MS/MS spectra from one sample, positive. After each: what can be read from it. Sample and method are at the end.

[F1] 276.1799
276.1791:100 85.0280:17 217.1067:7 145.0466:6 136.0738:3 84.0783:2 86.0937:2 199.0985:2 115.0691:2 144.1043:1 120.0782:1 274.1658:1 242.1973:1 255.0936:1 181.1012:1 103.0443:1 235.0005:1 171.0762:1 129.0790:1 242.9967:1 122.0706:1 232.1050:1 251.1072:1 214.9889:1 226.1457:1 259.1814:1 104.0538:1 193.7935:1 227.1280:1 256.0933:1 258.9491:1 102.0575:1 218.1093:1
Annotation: Probably CAR 6:0;O, C13H25NO5, as [M+H]+. A better scan would help confirm this. (p = 0.73). Eluted at 187 s.
Peak formulas, by exact mass: 85.0280 C4H5O2+ | 136.0738 C8H10NO+ | 217.1067 C10H17O5+ (C3H9N lost) | 227.1280 C12H19O4+ (CH7NO lost) | 276.1791 C13H26NO5+ (precursor)

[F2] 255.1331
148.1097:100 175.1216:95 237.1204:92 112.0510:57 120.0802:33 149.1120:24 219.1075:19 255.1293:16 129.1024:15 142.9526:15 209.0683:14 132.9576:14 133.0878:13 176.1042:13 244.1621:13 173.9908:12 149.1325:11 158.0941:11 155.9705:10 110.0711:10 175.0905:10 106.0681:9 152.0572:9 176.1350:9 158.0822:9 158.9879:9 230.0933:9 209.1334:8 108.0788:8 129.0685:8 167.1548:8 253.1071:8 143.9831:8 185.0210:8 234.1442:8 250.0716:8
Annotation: Likely pyrraline, NC(CCCCn1c(C=O)ccc1CO)C(=O)O (C12H18N2O4, [M+H]+). (p = 0.80). Eluted at 188 s.
Candidates for C12H18N2O4 [M+H]+, with the chance of each: pyrraline, NC(CCCCn1c(C=O)ccc1CO)C(=O)O 80% | none of these 20%
Peak formulas, by exact mass: 108.0788 C7H10N+ | 120.0802 C8H10N+ | 129.0685 C10H9+ | 129.1024 C6H13N2O+ | 148.1097 C10H14N+ | 149.1325 C11H17+ | 158.0941 C11H12N+ (CH7NO4 lost) | 175.1216 C11H15N2+ (CH4O4 lost) | 237.1204 C12H17N2O3+ (H2O lost) | 255.1293 C12H19N2O4+ (precursor)

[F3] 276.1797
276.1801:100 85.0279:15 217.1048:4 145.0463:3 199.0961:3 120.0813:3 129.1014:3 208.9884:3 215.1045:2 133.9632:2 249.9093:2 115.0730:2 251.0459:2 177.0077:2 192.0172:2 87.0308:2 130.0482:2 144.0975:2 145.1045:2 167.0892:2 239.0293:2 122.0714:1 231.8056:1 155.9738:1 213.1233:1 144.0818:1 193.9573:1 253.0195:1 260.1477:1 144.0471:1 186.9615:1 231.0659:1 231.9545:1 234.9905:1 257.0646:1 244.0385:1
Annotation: Probably CAR 6:0;O, C13H25NO5, as [M+H]+. A better scan would help confirm this. (p = 0.73). Eluted at 185 s.
Peak formulas, by exact mass: 85.0279 C4H5O2+ | 120.0813 C8H10N+ | 130.0482 C5H8NO3+ | 167.0892 C6H15O5+ | 199.0961 C10H15O4+ (C3H11NO lost) | 217.1048 C10H17O5+ (C3H9N lost) | 260.1477 C12H22NO5+ (CH4 lost) | 276.1801 C13H26NO5+ (precursor)

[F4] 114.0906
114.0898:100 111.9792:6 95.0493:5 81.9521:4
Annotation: Ion formula probably C6H12NO+. Eluted at 185 s.

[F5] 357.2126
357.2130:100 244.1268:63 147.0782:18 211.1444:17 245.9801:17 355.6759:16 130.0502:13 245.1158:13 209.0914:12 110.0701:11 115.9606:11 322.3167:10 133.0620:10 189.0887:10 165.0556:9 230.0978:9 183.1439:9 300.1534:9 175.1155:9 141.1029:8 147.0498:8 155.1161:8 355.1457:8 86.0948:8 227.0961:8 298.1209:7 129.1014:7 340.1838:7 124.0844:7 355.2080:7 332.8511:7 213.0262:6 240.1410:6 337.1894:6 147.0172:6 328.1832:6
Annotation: Losses from the precursor: NH3 to 340.1838. Low-mass fragments fit 86.0948 C5H12N+. Ranked ion formulas (unconfirmed): C16H29N4O5+ 0.36. Eluted at 193 s.

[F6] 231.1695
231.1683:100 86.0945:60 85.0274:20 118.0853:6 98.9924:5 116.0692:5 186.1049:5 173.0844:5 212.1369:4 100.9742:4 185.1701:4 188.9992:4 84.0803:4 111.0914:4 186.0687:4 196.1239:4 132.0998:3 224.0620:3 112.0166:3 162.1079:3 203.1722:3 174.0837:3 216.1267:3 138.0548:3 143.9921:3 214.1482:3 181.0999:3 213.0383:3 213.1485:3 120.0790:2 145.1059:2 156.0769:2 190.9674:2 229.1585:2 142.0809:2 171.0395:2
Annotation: Ion C11H23N2O3+, likely [M+H]+ of C11H22N2O3; structure open. Likely class: Carboxylic acids and derivatives. (p = 0.82). Eluted at 194 s.
Peak formulas, by exact mass: 84.0803 C5H10N+ | 85.0274 C4H5O2+ | 86.0945 C5H12N+ | 111.0914 C6H11N2+ | 116.0692 C5H10NO2+ | 118.0853 C5H12NO2+ | 120.0790 C8H10N+ | 132.0998 C6H14NO2+ (C5H9NO lost) | 203.1722 C10H23N2O2+ (CO lost) | 231.1683 C11H23N2O3+ (precursor)

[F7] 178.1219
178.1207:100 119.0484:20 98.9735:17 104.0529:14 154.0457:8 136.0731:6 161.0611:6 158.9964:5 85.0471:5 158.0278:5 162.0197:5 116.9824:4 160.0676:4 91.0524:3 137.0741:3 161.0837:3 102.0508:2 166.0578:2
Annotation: Ion formula probably C11H16NO+. Eluted at 188 s.

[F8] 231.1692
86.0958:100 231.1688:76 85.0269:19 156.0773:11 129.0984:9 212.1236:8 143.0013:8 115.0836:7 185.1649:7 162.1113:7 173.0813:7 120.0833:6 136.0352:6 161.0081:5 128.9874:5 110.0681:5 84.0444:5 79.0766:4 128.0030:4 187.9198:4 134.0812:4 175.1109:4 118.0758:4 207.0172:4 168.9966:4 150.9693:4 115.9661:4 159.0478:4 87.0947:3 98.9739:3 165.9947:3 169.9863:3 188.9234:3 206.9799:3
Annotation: Ion C11H23N2O3+, likely [M+H]+ of C11H22N2O3; structure open. (p = 0.84). Eluted at 193 s.
Peak formulas, by exact mass: 84.0444 C4H6NO+ | 85.0269 C4H5O2+ | 86.0958 C5H12N+ | 134.0812 C5H12NO3+ (C6H11N lost) | 162.1113 C7H16NO3+ (C4H7N lost) | 185.1649 C10H21N2O+ (CH2O2 lost) | 231.1688 C11H23N2O3+ (precursor)

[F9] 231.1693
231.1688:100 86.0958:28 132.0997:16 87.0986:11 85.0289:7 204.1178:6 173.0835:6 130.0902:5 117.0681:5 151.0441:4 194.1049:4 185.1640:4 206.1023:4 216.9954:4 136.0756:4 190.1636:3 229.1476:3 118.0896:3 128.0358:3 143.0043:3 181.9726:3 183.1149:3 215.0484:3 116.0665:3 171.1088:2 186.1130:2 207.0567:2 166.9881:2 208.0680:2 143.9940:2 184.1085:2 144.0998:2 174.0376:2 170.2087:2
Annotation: Ion C11H23N2O3+, likely [M+H]+ of C11H22N2O3; structure open. Eluted at 195 s.

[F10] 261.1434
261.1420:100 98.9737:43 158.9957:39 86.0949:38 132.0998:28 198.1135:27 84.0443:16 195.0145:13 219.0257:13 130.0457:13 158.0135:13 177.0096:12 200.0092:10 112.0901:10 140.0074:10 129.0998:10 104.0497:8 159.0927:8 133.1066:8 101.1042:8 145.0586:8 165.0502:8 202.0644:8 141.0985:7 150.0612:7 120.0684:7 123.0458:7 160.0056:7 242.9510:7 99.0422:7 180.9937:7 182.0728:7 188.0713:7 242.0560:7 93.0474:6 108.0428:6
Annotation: The ion is C11H21N2O5+. A better scan would help confirm this. Eluted at 187 s.

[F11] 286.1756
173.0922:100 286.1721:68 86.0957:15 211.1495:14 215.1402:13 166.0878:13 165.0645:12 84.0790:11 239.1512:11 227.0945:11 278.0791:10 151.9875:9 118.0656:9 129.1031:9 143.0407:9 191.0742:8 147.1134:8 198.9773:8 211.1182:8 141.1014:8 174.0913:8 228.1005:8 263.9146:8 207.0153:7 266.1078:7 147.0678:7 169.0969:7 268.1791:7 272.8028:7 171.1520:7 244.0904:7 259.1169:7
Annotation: Ion formula probably C13H24N3O4+. (p = 0.60). Eluted at 195 s.
Candidates for C13H23N3O4 [M+H]+, with the chance of each: Leu-Pro-Gly, CC(C)CC(N)C(=O)N1CCCC1C(=O)NCC(=O)O 38% | Ile-Pro-Gly, CCC(C)C(N)C(=O)N1CCCC1C(=O)NCC(=O)O 5% | none of these 57%
Peak formulas, by exact mass: 84.0790 C5H10N+ | 86.0957 C5H12N+ | 118.0656 C8H8N+ | 141.1014 C7H13N2O+ | 169.0969 C8H13N2O2+ | 173.0922 C7H13N2O3+ | 174.0913 C11H12NO+ | 286.1721 C13H24N3O4+ (precursor)

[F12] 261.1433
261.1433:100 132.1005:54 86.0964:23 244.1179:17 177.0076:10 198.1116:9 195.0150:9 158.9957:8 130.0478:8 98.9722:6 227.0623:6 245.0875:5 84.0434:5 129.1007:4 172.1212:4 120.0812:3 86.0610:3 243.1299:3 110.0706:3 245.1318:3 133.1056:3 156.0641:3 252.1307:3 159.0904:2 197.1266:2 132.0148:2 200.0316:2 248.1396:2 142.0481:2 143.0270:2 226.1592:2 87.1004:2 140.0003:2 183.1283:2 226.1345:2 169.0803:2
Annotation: [M+H]+ of C11H20N2O5; a weak lead is gamma-Glutamylleucine, CC(C)CC(NC(=O)CCC(N)C(=O)O)C(=O)O or something close to it. Likely class: Carboxylic acids and derivatives. (p = 0.51). Eluted at 189 s.
Candidates for C11H20N2O5 [M+H]+, with the chance of each: gamma-Glutamylleucine, CC(C)CC(NC(=O)CCC(N)C(=O)O)C(=O)O 51% | gamma-Glu-Ile, CCC(C)C(NC(=O)CCC(N)C(=O)O)C(=O)O 14% | none of these 35%
Peak formulas, by exact mass: 84.0434 C4H6NO+ | 86.0964 C5H12N+ | 120.0812 C8H10N+ | 129.1007 C6H13N2O+ | 130.0478 C5H8NO3+ | 132.1005 C6H14NO2+ | 142.0481 C6H8NO3+ | 156.0641 C7H10NO3+ | 159.0904 C10H11N2+ | 197.1266 C10H17N2O2+ (CH2O2 + H2O lost) | 198.1116 C10H16NO3+ (CH5NO2 lost) | 244.1179 C11H18NO5+ (NH3 lost) | 261.1433 C11H21N2O5+ (precursor)

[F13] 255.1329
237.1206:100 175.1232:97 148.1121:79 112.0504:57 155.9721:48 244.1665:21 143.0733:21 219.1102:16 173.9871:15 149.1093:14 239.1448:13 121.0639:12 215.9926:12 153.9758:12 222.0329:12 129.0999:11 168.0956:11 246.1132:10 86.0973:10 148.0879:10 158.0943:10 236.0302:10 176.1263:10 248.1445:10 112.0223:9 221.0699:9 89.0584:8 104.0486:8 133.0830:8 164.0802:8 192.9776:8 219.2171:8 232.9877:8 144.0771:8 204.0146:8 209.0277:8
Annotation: Likely pyrraline, NC(CCCCn1c(C=O)ccc1CO)C(=O)O (C12H18N2O4, [M+H]+). (p = 0.79). Eluted at 187 s.
Candidates for C12H18N2O4 [M+H]+, with the chance of each: pyrraline, NC(CCCCn1c(C=O)ccc1CO)C(=O)O 79% | none of these 21%
Peak formulas, by exact mass: 86.0973 C5H12N+ | 89.0584 C4H9O2+ | 104.0486 C7H6N+ | 121.0639 C8H9O+ | 129.0999 C6H13N2O+ | 148.1121 C10H14N+ | 158.0943 C11H12N+ (CH7NO4 lost) | 175.1232 C11H15N2+ (CH4O4 lost) | 219.1102 C12H15N2O2+ (2 H2O lost) | 237.1206 C12H17N2O3+ (H2O lost)

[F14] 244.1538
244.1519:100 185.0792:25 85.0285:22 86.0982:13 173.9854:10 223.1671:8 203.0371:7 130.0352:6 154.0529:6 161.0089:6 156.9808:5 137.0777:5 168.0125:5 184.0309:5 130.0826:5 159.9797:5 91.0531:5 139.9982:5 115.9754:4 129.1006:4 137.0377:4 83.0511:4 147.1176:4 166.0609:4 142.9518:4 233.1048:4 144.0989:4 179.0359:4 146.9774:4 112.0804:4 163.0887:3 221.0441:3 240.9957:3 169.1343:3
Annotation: Ion formula probably C12H22NO4+. Eluted at 195 s.

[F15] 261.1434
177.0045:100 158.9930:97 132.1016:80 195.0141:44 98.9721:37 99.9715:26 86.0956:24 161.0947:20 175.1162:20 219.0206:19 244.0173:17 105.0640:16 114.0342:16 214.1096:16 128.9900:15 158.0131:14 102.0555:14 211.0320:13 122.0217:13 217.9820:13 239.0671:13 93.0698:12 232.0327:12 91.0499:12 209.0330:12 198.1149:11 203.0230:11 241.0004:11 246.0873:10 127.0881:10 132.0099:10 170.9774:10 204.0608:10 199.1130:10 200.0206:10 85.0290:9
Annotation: Losses from the precursor: C5H7NO3 to 132.1016. Low-mass fragments fit 105.0640 C3H9N2O2+, 102.0555 C4H8NO2+, 93.0698 C7H9+, 86.0956 C5H12N+, 85.0290 C4H5O2+. Commonly read as 86.0956 (leucine or isoleucine immonium), though other structures fit. Eluted at 185 s.

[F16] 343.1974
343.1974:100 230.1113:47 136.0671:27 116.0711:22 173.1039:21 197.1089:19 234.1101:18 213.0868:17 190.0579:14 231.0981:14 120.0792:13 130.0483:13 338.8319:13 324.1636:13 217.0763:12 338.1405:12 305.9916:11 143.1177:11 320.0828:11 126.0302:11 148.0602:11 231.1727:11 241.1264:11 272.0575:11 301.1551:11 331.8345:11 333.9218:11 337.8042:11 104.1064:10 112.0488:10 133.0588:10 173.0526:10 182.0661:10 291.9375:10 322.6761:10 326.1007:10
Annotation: Low-mass fragments fit 116.0711 C5H10NO2+, 112.0488 C4H6N3O+, 104.1064 C5H14NO+. Commonly read as 104.1064 (choline), though other structures fit. Eluted at 190 s.

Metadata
Source: Mus musculus
MS platform: Bruker impact HD (Q-TOF)
Study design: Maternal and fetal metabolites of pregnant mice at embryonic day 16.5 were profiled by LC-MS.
Time: embryonic day 16.5
Data set: Maternal and fetal metabolites GF/SPF E16.5 (mouse)
Keywords: Fetomaternal, Germ-Free, Pregnancy, Microbiome
